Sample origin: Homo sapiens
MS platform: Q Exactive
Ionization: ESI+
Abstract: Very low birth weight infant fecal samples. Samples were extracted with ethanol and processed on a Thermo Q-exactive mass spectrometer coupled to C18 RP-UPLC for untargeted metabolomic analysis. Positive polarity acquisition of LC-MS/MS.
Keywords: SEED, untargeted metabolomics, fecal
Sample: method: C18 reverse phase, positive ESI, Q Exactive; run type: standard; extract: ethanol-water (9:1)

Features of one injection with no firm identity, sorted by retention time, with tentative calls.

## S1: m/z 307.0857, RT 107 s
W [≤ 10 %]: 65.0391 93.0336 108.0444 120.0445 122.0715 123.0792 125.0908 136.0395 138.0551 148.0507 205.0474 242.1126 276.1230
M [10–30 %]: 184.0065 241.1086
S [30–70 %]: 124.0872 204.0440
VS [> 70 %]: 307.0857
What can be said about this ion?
Likely Cc1cc(C)nc(NS(=O)(=O)c2ccc(NC=O)cc2)n1 (C13H14N4O3S, [M+H]+). Class: Benzene and substituted derivatives. Confidence 0.73.
Peak assignments: m/z 65.0391 C5H5+ | m/z 93.0336 C6H5O+ | m/z 108.0444 C6H6NO+ | m/z 120.0445 C7H6NO+ | m/z 122.0715 C6H8N3+ | m/z 124.0872 C6H10N3+ | m/z 136.0395 C7H6NO2+ | m/z 138.0551 C7H8NO2+ | m/z 148.0507 C7H6N3O+ | m/z 184.0065 C7H6NO3S+ | m/z 204.0440 C6H10N3O3S+ | m/z 241.1086 C13H13N4O+ (H2O2S lost) | m/z 307.0857 precursor
Possible structures for C13H14N4O3S [M+H]+ (probability): Cc1cc(C)nc(NS(=O)(=O)c2ccc(NC=O)cc2)n1 (0.73) | not listed (0.27)

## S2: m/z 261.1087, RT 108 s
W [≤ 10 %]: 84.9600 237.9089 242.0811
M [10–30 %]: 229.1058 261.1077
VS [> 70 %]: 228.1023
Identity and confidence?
Ion formula probably C13H18NaO4+. Another ion of the same compound would help confirm this. Some main peaks are unassigned, so the spectrum may be mixed.

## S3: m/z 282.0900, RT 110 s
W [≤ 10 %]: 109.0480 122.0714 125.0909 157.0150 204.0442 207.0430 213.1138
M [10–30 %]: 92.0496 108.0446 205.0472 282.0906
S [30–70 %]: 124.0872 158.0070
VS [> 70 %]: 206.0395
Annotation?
Tentative formulas, best first: C12H16N3O3S+ (87% of fragment height).

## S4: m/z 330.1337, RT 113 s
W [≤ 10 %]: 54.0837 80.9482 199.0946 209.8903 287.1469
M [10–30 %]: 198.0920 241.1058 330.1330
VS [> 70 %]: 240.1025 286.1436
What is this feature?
Ion C18H20NO5+, likely [M+H]+ of C18H19NO5; structure open. Confidence 0.73.
Peak assignments: m/z 198.0920 C13H12NO+ | m/z 240.1025 C15H14NO2+ (C3H6O3 lost) | m/z 286.1436 C17H20NO3+ (CO2 lost) | m/z 330.1330 precursor

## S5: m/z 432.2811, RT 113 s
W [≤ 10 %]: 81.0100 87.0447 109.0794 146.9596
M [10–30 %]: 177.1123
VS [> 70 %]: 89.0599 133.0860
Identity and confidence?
Likely Nonaethylene glycol, OCCOCCOCCOCCOCCOCCOCCOCCOCCO (C18H38O10, [M+NH4]+). Class: Organooxygen compounds. Confidence 0.86.
Peak assignments: m/z 87.0447 C4H7O2+ | m/z 89.0599 C4H9O2+ | m/z 133.0860 C6H13O3+ | m/z 177.1123 C8H17O4+
Possible structures for C18H38O10 [M+NH4]+ (probability): Nonaethylene glycol, OCCOCCOCCOCCOCCOCCOCCOCCOCCO (0.86) | not listed (0.14)

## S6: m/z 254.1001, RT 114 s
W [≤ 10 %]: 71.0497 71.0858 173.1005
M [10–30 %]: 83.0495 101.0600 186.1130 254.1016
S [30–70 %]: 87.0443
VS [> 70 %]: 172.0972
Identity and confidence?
[M+Na]+ of C10H17NO5; best candidate, uncertain: 2-[acetyl(2-acetyloxyethyl)amino]ethyl acetate, CC(=O)OCCN(CCOC(C)=O)C(C)=O. Confidence 0.63.
Peak assignments: m/z 71.0497 C4H7O+ | m/z 71.0858 C5H11+ | m/z 83.0495 C5H7O+ | m/z 87.0443 C4H7O2+ | m/z 101.0600 C5H9O2+ | m/z 172.0972 C8H14NO3+ (C2H3NaO2 lost) | m/z 186.1130 C9H16NO3+ (CHNaO2 lost) | m/z 254.1016 precursor
Possible structures for C10H17NO5 [M+Na]+ (probability): 2-[acetyl(2-acetyloxyethyl)amino]ethyl acetate, CC(=O)OCCN(CCOC(C)=O)C(C)=O (0.63) | not listed (0.37)

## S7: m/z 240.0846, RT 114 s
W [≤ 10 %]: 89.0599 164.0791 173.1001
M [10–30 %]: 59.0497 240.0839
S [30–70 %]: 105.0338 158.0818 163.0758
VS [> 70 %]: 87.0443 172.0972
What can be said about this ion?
Ion C9H15NNaO5+, likely [M+Na]+ of C9H15NO5; structure open. Another ion of the same compound would help confirm this. Confidence 0.76.
Peak assignments: m/z 59.0497 C3H7O+ | m/z 87.0443 C4H7O2+ | m/z 89.0599 C4H9O2+ | m/z 105.0338 C7H5O+ | m/z 158.0818 C7H12NO3+ (C2H3NaO2 lost) | m/z 172.0972 C8H14NO3+ (CHNaO2 lost) | m/z 240.0839 precursor

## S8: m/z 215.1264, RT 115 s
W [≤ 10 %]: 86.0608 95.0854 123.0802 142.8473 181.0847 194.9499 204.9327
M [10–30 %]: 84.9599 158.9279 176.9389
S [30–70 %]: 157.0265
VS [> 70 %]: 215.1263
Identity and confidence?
Ion formula C11H19O4+; adduct and structure open. A better scan would help confirm this.

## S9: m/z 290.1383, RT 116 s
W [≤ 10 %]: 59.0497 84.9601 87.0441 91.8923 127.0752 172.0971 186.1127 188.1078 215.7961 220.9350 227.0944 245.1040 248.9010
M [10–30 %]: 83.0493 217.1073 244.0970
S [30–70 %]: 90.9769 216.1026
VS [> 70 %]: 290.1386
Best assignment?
Ion C16H20NO4+, likely [M+H]+ of C16H19NO4; structure open. Confidence 0.74.
Peak assignments: m/z 59.0497 C3H7O+ | m/z 83.0493 C5H7O+ | m/z 87.0441 C4H7O2+ | m/z 127.0752 C7H11O2+ | m/z 172.0971 C8H14NO3+ | m/z 186.1127 C9H16NO3+ | m/z 188.1078 C12H14NO+ | m/z 216.1026 C13H14NO2+ (C3H6O2 lost) | m/z 244.0970 C14H14NO3+ (C2H6O lost) | m/z 290.1386 precursor

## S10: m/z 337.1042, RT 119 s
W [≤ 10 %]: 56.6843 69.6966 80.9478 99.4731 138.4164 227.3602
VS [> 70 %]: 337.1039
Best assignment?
Ion formula probably C15H22KO6+. Another ion of the same compound would help confirm this.

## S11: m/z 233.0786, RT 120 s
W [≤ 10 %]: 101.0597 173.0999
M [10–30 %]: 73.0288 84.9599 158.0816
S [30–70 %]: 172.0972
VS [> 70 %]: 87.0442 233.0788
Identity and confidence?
Low-mass fragments fit 87.0442 C4H7O2+, 73.0288 C3H5O2+.

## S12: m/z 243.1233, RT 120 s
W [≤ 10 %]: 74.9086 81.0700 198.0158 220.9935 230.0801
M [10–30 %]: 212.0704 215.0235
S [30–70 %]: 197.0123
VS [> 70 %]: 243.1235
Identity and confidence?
Ion formula C12H19O5+; adduct and structure open. A better scan would help confirm this.

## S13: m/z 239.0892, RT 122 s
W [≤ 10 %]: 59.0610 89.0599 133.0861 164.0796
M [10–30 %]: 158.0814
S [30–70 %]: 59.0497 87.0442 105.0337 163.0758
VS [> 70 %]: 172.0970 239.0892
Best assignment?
Ion formula probably C12H15O5+. A better scan would help confirm this. Confidence 0.66.
Peak assignments: m/z 59.0497 C3H7O+ | m/z 87.0442 C4H7O2+ | m/z 89.0599 C4H9O2+ | m/z 105.0337 C7H5O+ | m/z 163.0758 C10H11O2+ (C2H4O3 lost) | m/z 239.0892 precursor

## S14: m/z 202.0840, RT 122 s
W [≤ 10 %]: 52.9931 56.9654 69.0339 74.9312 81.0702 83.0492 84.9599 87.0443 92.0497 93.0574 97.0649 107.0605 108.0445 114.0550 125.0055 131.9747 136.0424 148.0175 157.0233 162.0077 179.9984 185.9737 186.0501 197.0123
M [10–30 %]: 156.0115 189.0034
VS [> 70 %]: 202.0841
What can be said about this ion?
Ion formula C10H13NNaO2+; adduct and structure open. Another ion of the same compound would help confirm this.

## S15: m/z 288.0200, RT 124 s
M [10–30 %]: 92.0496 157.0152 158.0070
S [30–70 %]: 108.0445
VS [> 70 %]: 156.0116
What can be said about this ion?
[M+H]+ of C10H10ClN3O3S; best candidate, uncertain: Cc1onc(NS(=O)(=O)c2ccc(N)cc2)c1Cl. Confidence 0.67.
Peak assignments: m/z 92.0496 C6H6N+ | m/z 108.0445 C6H6NO+ | m/z 156.0116 C6H6NO2S+
Possible structures for C10H10ClN3O3S [M+H]+ (probability): Cc1onc(NS(=O)(=O)c2ccc(N)cc2)c1Cl (0.67) | not listed (0.33)

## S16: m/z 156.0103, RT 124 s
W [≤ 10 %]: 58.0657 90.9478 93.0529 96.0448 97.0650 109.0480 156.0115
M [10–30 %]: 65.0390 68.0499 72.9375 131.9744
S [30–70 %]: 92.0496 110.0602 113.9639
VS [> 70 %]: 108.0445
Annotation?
Ion C6H6NO2S+, likely [M+H]+ of C6H5NO2S; structure open. Confidence 0.84.
Peak assignments: m/z 65.0390 C5H5+ (CHNO2S lost) | m/z 68.0499 C4H6N+ (C2O2S lost) | m/z 92.0496 C6H6N+ (O2S lost) | m/z 96.0448 C5H6NO+ (COS lost) | m/z 108.0445 C6H6NO+ (OS lost) | m/z 113.9639 C3NO2S+ (C3H6 lost) | m/z 156.0115 precursor

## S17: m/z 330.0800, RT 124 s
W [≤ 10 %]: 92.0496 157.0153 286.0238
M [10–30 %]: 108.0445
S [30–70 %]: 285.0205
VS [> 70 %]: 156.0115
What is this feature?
Tentative formulas, best first: C17H16NO4S+ (84% of fragment height). The first would be C17H15NO4S as [M+H]+. If C17H16NO4S+: fragment formulas: 285.0205 C15H9O4S+, 156.0115 C6H6NO2S+, 108.0445 C6H6NO+, 92.0496 C6H6N+. Losses from the precursor: C2H7N to 285.0205.

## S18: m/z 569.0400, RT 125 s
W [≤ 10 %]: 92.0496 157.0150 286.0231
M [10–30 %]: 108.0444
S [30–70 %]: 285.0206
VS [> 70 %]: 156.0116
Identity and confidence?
Ion C20H19Cl2N8O4S2+, likely [2M+H]+ of C10H9ClN4O2S; structure open. Another ion of the same compound would help confirm this. Confidence 0.75.
Peak assignments: m/z 92.0496 C6H6N+ | m/z 108.0444 C6H6NO+

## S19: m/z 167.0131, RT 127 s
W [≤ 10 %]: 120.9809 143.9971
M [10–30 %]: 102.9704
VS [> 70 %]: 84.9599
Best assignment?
Reads as calcium adduct ion (CaC5H7N2O2+). Confidence 0.89.
